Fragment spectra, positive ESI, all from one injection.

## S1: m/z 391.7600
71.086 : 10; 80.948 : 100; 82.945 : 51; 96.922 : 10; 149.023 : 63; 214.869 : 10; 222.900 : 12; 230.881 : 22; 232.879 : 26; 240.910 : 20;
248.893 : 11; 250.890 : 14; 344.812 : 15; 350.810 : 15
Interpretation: Likely inorganic or metal-containing ion. Estimated probability 0.65. Observed at 23 s.

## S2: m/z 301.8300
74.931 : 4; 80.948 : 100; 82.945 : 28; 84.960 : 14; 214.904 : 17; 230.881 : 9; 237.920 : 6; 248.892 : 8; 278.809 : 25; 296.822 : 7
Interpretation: Likely inorganic or metal-containing ion. Estimated probability 0.65. Observed at 28 s.

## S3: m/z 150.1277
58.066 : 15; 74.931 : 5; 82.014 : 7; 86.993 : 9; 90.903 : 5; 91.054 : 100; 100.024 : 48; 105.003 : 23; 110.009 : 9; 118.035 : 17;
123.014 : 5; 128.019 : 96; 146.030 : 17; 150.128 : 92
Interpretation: Composition C10H16N+; not identified further. Observed at 37 s.

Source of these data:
Source given for the study: environmental samples
Instrument: Q Exactive
Preparation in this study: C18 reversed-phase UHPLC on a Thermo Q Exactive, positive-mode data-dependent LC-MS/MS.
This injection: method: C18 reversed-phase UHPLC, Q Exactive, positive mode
Title: EMP 500 Metabolomics
Accession: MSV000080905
